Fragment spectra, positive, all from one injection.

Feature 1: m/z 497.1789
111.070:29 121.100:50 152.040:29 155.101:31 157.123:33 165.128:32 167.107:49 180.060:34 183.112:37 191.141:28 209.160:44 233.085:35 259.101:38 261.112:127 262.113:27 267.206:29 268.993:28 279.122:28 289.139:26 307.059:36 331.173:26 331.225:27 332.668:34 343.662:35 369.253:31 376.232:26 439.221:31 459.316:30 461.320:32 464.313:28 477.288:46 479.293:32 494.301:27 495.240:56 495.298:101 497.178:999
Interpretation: Composition C25H30NaO9+; not identified further. A better scan would help confirm this. Observed at 3.9 min.

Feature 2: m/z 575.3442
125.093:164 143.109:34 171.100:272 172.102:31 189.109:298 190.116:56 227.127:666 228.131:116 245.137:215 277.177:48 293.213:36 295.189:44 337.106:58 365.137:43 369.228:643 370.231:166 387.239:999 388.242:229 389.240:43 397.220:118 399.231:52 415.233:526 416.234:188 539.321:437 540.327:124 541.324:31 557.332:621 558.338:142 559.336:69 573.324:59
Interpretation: Best ion formula, uncertain: C29H51O11+. Observed at 3.9 min.
Peak formulas, by exact mass: 171.100 C9H15O3+; 227.127 C12H19O4+; 245.137 C12H21O5+; 277.177 C17H25O3+; 295.189 C17H27O4+; 369.228 C20H33O6+; 387.239 C20H35O7+; 397.220 C21H33O7+; 415.233 C21H35O8+; 539.321 C29H47O9+ loss of 2 H2O; 557.332 C29H49O10+ loss of H2O

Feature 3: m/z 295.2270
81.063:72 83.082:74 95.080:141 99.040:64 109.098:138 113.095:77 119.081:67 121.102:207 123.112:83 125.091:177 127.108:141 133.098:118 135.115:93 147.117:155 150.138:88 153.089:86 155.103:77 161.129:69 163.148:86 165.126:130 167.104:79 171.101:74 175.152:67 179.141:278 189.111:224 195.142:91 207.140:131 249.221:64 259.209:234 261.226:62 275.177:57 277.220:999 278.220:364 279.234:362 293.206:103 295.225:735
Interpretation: Composition C18H31O3+; not identified further. Observed at 4.1 min.

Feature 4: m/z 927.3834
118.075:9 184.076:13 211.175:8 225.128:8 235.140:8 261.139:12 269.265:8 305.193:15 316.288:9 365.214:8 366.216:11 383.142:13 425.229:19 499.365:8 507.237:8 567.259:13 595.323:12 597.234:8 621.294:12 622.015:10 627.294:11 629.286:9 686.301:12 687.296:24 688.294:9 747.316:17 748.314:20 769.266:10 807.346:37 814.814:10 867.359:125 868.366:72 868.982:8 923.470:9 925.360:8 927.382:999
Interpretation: Losses from the precursor: C2H4O2 to 867.359, C6H12O6 to 747.316. No confident formula. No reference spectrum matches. Observed at 4.0 min.

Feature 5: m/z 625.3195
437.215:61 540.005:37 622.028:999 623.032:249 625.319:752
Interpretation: Best ion formula, uncertain: C30H50NaO12+. Another ion of the same compound would help confirm this. Much of the strong signal is not assigned to this ion. Observed at 4.0 min.

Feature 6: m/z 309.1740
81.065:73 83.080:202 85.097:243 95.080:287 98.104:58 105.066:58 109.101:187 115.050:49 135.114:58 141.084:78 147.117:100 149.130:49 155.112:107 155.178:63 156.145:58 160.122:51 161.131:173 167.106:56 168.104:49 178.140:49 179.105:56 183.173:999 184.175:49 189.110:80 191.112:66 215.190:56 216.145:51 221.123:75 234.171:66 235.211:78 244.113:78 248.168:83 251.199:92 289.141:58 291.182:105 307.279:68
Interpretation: By mass alone: 155.178 C11H23+, 147.117 C11H15+. No confident formula. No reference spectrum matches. Observed at 4.0 min.

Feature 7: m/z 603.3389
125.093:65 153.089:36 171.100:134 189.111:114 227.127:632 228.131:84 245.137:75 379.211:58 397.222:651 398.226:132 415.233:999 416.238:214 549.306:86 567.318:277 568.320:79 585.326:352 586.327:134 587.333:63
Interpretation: Best ion formula, uncertain: C30H51O12+. Observed at 4.0 min.
Peak formulas, by exact mass: 171.100 C9H15O3+; 189.111 C9H17O4+; 227.127 C12H19O4+; 245.137 C12H21O5+; 379.211 C21H31O6+; 397.222 C21H33O7+; 415.233 C21H35O8+; 549.306 C30H45O9+ loss of 3 H2O; 567.318 C30H47O10+ loss of 2 H2O; 585.326 C30H49O11+ loss of H2O

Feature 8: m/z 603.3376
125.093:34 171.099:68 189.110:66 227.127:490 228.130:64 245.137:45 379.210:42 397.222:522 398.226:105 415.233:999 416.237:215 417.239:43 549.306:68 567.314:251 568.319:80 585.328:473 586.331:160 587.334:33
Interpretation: Best ion formula, uncertain: C30H51O12+. Observed at 4.0 min.
Peak formulas, by exact mass: 189.110 C9H17O4+; 227.127 C12H19O4+; 245.137 C12H21O5+; 379.210 C21H31O6+; 397.222 C21H33O7+; 415.233 C21H35O8+; 549.306 C30H45O9+ loss of 3 H2O; 567.314 C30H47O10+ loss of 2 H2O; 585.328 C30H49O11+ loss of H2O

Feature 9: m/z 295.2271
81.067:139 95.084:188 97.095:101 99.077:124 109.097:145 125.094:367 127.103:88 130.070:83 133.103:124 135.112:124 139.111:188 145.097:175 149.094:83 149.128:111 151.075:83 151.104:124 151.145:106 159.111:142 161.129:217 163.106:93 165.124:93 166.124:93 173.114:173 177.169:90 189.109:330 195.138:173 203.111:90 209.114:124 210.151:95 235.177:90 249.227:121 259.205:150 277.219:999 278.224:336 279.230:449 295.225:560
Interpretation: Composition C18H31O3+; not identified further. Observed at 4.1 min.

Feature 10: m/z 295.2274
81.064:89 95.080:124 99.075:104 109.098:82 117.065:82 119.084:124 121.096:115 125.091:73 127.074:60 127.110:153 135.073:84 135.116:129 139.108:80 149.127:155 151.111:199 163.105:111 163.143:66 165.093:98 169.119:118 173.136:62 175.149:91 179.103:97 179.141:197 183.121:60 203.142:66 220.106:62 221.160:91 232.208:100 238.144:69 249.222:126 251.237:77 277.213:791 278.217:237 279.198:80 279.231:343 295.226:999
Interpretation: Composition C18H31O3+; not identified further. Observed at 4.1 min.

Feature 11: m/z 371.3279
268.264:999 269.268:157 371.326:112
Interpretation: Best ion formula, uncertain: C21H43N2O3+. Confidence 0.77. Observed at 4.0 min.
Peak formulas, by exact mass: 268.264 C17H34NO+; 371.326 C21H43N2O3+ (precursor)

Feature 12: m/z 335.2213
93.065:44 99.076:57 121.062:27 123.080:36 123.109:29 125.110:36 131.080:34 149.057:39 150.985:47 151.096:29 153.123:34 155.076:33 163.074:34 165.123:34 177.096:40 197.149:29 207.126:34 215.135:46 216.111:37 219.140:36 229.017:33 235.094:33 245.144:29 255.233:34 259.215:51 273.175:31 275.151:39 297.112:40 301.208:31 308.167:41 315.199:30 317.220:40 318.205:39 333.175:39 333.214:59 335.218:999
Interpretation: Best ion formula, uncertain: C20H31O4+. Observed at 4.1 min.

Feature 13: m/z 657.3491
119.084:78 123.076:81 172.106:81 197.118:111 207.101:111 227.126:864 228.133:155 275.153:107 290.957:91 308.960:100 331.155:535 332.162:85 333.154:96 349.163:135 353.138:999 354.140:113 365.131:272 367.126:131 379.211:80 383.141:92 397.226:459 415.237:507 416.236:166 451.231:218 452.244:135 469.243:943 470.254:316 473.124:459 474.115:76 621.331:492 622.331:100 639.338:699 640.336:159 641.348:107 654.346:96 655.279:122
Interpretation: Losses from the precursor: H2O to 639.338. Formula candidates: C34H49N4O9+, score 0.19. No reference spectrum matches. Observed at 4.1 min.

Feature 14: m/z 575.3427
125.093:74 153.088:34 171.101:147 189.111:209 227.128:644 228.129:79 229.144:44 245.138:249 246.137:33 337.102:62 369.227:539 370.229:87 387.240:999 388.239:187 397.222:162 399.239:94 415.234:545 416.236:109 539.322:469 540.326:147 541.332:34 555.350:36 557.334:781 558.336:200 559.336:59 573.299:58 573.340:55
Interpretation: Best ion formula, uncertain: C29H51O11+. Observed at 3.9 min.
Peak formulas, by exact mass: 171.101 C9H15O3+; 189.111 C9H17O4+; 227.128 C12H19O4+; 229.144 C12H21O4+; 245.138 C12H21O5+; 369.227 C20H33O6+; 387.240 C20H35O7+; 397.222 C21H33O7+; 399.239 C21H35O7+; 415.234 C21H35O8+; 539.322 C29H47O9+ loss of 2 H2O; 557.334 C29H49O10+ loss of H2O

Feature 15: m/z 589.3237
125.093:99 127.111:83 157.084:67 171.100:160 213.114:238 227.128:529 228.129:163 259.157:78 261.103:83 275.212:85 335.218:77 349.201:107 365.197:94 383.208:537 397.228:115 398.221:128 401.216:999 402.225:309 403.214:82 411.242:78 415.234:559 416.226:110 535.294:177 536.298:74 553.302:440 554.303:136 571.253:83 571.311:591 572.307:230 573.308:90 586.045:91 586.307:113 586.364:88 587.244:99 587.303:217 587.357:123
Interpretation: Best ion formula, uncertain: C29H49O12+. Observed at 3.9 min.
Peak formulas, by exact mass: 127.111 C8H15O+; 157.084 C8H13O3+; 171.100 C9H15O3+; 227.128 C12H19O4+; 335.218 C20H31O4+; 349.201 C20H29O5+; 365.197 C20H29O6+; 383.208 C20H31O7+; 401.216 C20H33O8+; 403.214 C16H35O11+; 415.234 C21H35O8+; 553.302 C29H45O10+ loss of 2 H2O; 571.311 C29H47O11+ loss of H2O

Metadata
Organism or sample type: Homo sapiens
Mass spectrometer: maXis
Run details: material: skin; clinical group: healthy
Title: DrugMetabolism
MassIVE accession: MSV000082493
